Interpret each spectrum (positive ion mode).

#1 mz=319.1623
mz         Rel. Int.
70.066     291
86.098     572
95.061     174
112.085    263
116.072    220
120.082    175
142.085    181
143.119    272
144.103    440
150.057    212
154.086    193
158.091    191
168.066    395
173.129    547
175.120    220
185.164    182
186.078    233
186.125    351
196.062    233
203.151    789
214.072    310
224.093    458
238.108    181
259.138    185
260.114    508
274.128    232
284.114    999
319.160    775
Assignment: Fragments with one fitting formula: 173.129 C8H17N2O2+, 168.066 C8H10NO3+, 143.119 C7H15N2O+, 116.072 C5H10NO2+, 95.061 C5H7N2+. RT = 37 s

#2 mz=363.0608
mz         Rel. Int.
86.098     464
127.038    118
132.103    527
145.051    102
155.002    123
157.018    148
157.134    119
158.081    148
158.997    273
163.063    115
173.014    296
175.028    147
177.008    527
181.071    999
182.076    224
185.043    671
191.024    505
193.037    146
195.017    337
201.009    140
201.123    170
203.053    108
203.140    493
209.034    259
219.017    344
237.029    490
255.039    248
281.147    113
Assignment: Fragments with one fitting formula: 158.081 C7H12NO3+, 157.134 C8H17N2O+, 145.051 C7H5N4+, 132.103 C6H14NO2+. RT = 43 s

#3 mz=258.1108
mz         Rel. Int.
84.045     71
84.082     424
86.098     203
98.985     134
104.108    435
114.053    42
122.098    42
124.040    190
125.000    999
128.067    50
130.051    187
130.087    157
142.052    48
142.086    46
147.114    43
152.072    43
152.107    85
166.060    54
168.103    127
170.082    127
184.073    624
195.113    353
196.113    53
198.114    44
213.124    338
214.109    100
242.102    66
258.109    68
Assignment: Fragments with one fitting formula: 170.082 C8H12NO3+, 130.087 C6H12NO2+, 130.051 C5H8NO3+, 124.040 C6H6NO2+, 84.045 C4H6NO+. RT = 20 s

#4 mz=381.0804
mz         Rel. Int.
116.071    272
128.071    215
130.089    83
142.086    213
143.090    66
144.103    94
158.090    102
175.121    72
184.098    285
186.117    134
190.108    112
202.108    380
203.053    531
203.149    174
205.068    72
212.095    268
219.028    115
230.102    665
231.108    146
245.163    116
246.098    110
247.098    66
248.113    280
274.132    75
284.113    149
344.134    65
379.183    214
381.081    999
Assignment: The ion is C15H18NaO10+. A better scan would help confirm this. Some main peaks are unassigned, so the spectrum may be mixed. RT = 16 s

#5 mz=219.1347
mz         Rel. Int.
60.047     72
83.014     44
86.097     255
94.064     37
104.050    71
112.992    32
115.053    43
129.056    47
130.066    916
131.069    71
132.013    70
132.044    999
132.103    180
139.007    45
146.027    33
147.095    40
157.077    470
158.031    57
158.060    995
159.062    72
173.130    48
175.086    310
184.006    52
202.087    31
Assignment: The ion is C9H19N2O4+. Some main peaks are unassigned, so the spectrum may be mixed. RT = 35 s

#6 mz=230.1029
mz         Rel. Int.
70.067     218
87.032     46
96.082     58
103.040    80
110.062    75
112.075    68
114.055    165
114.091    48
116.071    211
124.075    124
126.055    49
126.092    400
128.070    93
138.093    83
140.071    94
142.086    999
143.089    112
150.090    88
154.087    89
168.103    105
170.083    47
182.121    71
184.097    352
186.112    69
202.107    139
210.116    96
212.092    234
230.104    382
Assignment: Likely formula C10H15NO5 ([M+H]+, ion C10H16NO5+). Likely class: Carboxylic acids and derivatives. (p = 0.83). RT = 21 s.
Possible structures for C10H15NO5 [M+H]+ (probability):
- 1-[(2R)-2-acetyloxypropanoyl]pyrrolidine-2-carboxylic acid, CC(=O)OC(C)C(=O)N1CCCC1C(=O)O 0.28
- other 0.72
Fragment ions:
- 96.082 C6H10N+
- 103.040 C4H7O3+
- 114.055 C5H8NO2+
- 114.091 C6H12NO+
- 116.071 C5H10NO2+
- 124.075 C7H10NO+
- 126.055 C6H8NO2+
- 126.092 C7H12NO+
- 138.093 C8H12NO+
- 140.071 C7H10NO2+
- 142.086 C7H12NO2+
- 154.087 C8H12NO2+
- 168.103 C9H14NO2+
- 184.097 C9H14NO3+
- 202.107 C9H16NO4+
- 212.092 C10H14NO4+
- 230.104 C10H16NO5+ precursor

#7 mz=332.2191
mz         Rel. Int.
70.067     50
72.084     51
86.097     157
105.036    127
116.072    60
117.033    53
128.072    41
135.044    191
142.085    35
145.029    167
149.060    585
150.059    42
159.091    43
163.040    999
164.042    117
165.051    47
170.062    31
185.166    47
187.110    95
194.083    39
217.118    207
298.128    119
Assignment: Likely formula C15H29N3O5 ([M+H]+, ion C15H30N3O5+). (p = 0.70). RT = 62 s.
Fragment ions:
- 86.097 C5H12N+
- 128.072 C6H10NO2+
- 135.044 C8H7O2+
- 145.029 C9H5O2+
- 149.060 C9H9O2+
- 159.091 C10H11N2+
- 163.040 C9H7O3+
- 165.051 C4H9N2O5+
- 185.166 C10H21N2O+

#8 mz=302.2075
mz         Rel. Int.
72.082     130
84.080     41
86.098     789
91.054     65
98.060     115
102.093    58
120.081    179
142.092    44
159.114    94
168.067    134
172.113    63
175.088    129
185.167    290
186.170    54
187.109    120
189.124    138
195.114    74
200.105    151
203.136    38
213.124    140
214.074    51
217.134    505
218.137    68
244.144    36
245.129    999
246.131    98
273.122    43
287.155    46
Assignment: Tentative composition C14H28N3O4+. (p = 0.65). RT = 54 s.
Fragment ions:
- 84.080 C5H10N+
- 86.098 C5H12N+
- 91.054 C7H7+
- 98.060 C5H8NO+
- 120.081 C8H10N+
- 159.114 C7H15N2O2+
- 172.113 C12H14N+
- 187.109 C8H15N2O3+
- 189.124 C8H17N2O3+
- 213.124 C10H17N2O3+
- 217.134 C13H17N2O+

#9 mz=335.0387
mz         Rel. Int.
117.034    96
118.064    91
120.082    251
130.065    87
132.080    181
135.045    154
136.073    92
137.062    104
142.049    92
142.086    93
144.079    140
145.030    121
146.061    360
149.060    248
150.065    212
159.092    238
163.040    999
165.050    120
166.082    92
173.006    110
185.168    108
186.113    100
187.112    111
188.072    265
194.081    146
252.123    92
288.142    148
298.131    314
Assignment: Fragments with one fitting formula: 130.065 C9H8N+. RT = 63 s

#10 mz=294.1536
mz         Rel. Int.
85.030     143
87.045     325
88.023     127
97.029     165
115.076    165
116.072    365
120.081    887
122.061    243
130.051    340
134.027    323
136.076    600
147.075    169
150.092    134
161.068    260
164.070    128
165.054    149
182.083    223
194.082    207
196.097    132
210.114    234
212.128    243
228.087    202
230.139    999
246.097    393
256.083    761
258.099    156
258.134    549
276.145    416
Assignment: Losses from the precursor: 2 H2O to 258.134. Fragments with one fitting formula: 150.092 C9H12NO+, 136.076 C8H10NO+, 130.051 C5H8NO3+, 122.061 C7H8NO+, 120.081 C8H10N+, 97.029 C5H5O2+. Commonly read as 136.076 (tyrosine immonium), 120.081 (phenylalanine immonium), though other structures fit. RT = 29 s

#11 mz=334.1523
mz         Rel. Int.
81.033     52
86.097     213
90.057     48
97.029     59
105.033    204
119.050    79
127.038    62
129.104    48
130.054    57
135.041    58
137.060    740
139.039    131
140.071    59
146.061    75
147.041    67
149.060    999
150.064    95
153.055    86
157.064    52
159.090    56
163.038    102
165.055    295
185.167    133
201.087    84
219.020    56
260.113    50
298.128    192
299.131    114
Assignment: Fragments with one fitting formula: 140.071 C7H10NO2+, 86.097 C5H12N+. Commonly read as 86.097 (leucine or isoleucine immonium), though other structures fit. RT = 46 s

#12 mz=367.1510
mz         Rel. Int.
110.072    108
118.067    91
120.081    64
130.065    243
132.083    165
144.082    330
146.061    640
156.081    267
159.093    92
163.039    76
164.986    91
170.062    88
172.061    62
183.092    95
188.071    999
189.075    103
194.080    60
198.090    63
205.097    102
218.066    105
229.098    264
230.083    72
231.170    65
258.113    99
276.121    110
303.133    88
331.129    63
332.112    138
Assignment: Tentatively 1-beta-D-Glucopyranosyl-L-tryptophan, NC(Cc1cn(C2OC(CO)C(O)C(O)C2O)c2ccccc12)C(=O)O (C17H22N2O7, [M+H]+). Likely class: Nucleoside and nucleotide analogues. (p = 0.70). RT = 55 s.
Possible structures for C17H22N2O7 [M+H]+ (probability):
- 1-beta-D-Glucopyranosyl-L-tryptophan, NC(Cc1cn(C2OC(CO)C(O)C(O)C2O)c2ccccc12)C(=O)O 0.70
- Tryptophan 2-C-mannoside, NC(Cc1c(C2OC(CO)C(O)C(O)C2O)[nH]c2ccccc12)C(=O)O 0.09
- other 0.21
Fragment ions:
- 120.081 C8H10N+
- 130.065 C9H8N+
- 144.082 C10H10N+
- 146.061 C9H8NO+
- 156.081 C11H10N+
- 159.093 C10H11N2+
- 163.039 C9H7O3+
- 172.061 C7H10NO4+
- 183.092 C12H11N2+
- 188.071 C11H10NO2+
- 218.066 C8H12NO6+
- 229.098 C13H13N2O2+
- 258.113 C15H16NO3+
- 331.129 C17H19N2O5+

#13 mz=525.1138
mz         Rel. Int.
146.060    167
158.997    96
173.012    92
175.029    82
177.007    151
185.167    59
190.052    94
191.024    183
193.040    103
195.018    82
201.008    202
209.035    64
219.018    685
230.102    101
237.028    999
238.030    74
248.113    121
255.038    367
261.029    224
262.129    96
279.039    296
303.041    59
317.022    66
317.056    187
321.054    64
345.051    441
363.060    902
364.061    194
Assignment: Losses from the precursor: C6H10O5 to 363.060, C6H12O6 to 345.051, C12H20O10 to 201.008. RT = 44 s

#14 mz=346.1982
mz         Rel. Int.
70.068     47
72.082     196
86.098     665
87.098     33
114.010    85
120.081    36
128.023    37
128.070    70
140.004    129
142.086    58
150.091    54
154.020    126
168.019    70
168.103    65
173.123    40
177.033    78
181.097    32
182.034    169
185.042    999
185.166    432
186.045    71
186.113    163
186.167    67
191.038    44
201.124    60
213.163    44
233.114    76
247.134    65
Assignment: Tentative composition C15H28N3O6+. RT = 38 s

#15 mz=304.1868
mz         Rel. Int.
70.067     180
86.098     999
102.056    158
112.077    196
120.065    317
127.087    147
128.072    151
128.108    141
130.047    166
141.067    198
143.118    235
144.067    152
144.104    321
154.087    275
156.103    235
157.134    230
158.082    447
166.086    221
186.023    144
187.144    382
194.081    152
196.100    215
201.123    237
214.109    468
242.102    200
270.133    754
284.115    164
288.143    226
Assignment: Likely formula C13H25N3O5 ([M+H]+, ion C13H26N3O5+). A better scan would help confirm this. (p = 0.78). RT = 34 s.
Possible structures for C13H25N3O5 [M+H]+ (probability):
- Thr-Ile-Ala, CCC(C)C(NC(=O)C(N)C(C)O)C(=O)NC(C)C(=O)O 0.11
- Thr-Leu-Ala, CC(C)CC(NC(=O)C(N)C(C)O)C(=O)NC(C)C(=O)O 0.06
- other 0.83
Fragment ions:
- 86.098 C5H12N+
- 102.056 C4H8NO2+
- 112.077 C6H10NO+
- 120.065 C4H10NO3+
- 127.087 C6H11N2O+
- 128.108 C7H14NO+
- 141.067 C6H9N2O2+
- 143.118 C7H15N2O+
- 154.087 C8H12NO2+
- 156.103 C8H14NO2+
- 157.134 C8H17N2O+
- 158.082 C7H12NO3+
- 194.081 C10H12NO3+
- 201.123 C9H17N2O3+
- 214.109 C10H16NO4+

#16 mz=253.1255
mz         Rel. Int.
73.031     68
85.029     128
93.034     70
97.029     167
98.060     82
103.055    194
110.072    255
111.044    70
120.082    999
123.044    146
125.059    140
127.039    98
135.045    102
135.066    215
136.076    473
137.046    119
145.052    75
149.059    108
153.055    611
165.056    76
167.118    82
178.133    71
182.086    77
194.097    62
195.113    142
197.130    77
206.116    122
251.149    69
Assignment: Fragments with one fitting formula: 103.055 C8H7+, 98.060 C5H8NO+, 97.029 C5H5O2+, 93.034 C6H5O+, 85.029 C4H5O2+. RT = 29 s

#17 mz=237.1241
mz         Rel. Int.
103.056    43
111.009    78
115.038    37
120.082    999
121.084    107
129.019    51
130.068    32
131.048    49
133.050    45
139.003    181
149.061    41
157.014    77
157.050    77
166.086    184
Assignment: Likely formula C12H16N2O3 ([M+H]+, ion C12H17N2O3+). Likely class: Carboxylic acids and derivatives. A better scan would help confirm this. (p = 0.92). RT = 58 s.
Possible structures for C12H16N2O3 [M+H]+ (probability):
- 2-(ethylcarbamoylamino)-3-phenylpropanoic acid, CCNC(=O)NC(Cc1ccccc1)C(=O)O 0.13
- Ala-phe, CC(N)C(=O)NC(Cc1ccccc1)C(=O)O 0.10
- beta-Ala-Phe, NCCC(=O)NC(Cc1ccccc1)C(=O)O 0.04
- other 0.73
Fragment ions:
- 111.009 C5H3O3+
- 120.082 C8H10N+
- 149.061 C9H9O2+
- 166.086 C9H12NO2+

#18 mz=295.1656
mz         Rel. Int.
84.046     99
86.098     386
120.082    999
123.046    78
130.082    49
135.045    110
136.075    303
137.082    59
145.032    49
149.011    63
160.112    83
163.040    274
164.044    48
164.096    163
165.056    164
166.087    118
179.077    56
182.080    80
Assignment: Fragments with one fitting formula: 166.087 C9H12NO2+, 160.112 C11H14N+, 137.082 C6H9N4+, 120.082 C8H10N+. Commonly read as 120.082 (phenylalanine immonium), though other structures fit. RT = 66 s

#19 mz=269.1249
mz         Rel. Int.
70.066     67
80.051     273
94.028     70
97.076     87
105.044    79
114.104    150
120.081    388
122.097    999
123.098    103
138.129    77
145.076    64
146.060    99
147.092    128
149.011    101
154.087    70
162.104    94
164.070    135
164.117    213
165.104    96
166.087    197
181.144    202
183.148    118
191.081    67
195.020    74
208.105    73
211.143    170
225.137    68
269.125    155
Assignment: Tentative formulas, best first: C11H17N4O4+ 0.14. Fragments with one fitting formula: 166.087 C9H12NO2+, 154.087 C8H12NO2+, 147.092 C9H11N2+, 122.097 C8H12N+, 120.081 C8H10N+, 97.076 C5H9N2+, 70.066 C4H8N+. Commonly read as 120.081 (phenylalanine immonium), though other structures fit. RT = 47 s

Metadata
Source given for the study: food metagenome
MS platform: maXis
Preparation in this study: Standard global foodomics ethanol extraction; C18 reversed-phase UHPLC; Bruker maXis Impact QTOF, positive polarity LC-MS/MS.
Material: Lorimar 2015 Vineyard Blend (42% Grenache Blanc, 33% Viognier,25% Roussanne)-13.7% ABV
Beverage category: white wine
Extract: ethanol extraction
Method: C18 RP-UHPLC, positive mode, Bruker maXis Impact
Data set: GFOP beverage
MassIVE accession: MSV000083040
